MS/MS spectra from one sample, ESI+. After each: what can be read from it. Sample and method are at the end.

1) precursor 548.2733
60.0813	89 C3H10N+
67.0546	44 C5H7+
71.0733	38
81.0702	39
86.0966	425 C5H12N+
88.0394	43 C3H6NO2+
95.0858	31
104.1072	999 C5H14NO+
105.1104	64
120.9663	54
124.9999	81
163.0161	36
184.0736	599
185.0772	77
186.0782	57
335.1669	85
487.2258	64
502.3294	79
505.2335	186 C25H39NaO7P+ (C2H5N lost)
Call: Likely the lipid LPE 22:6 (C27H44NO7P, [M+Na]+). A better scan would help confirm this. (p = 0.74). Retention 6.0 min.

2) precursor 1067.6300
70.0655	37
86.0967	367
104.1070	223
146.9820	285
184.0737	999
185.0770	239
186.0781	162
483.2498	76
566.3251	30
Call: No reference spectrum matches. No confident formula. By mass alone: 104.1070 C5H14NO+, 86.0967 C5H12N+. Retention 6.0 min.

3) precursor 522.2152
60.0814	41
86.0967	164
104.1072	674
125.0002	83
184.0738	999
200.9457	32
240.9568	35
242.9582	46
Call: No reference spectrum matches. No confident formula. By mass alone: 104.1072 C5H14NO+, 86.0967 C5H12N+. Retention 7.2 min.

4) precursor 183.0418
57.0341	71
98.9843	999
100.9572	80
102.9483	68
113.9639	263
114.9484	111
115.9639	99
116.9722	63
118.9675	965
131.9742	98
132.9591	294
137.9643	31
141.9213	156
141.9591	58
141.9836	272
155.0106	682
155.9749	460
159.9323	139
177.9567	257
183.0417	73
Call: C5H12O5P+; most likely C5H11O5P as [M+H]+. No structure assigned. Some main peaks are unassigned, so the spectrum may be mixed. Retention 7.5 min.

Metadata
Source: Mus musculus
Instrument: Q Exactive
Study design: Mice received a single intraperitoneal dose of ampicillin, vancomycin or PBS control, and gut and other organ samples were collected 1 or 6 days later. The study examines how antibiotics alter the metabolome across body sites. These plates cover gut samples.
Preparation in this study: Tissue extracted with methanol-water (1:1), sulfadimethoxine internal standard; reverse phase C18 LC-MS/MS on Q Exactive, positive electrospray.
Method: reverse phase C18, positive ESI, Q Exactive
Extract: methanol-water (1:1)
Material: duodenum
Data set: ABX 3D Mouse Plates 1-16
Tags: 3DMouse
Repository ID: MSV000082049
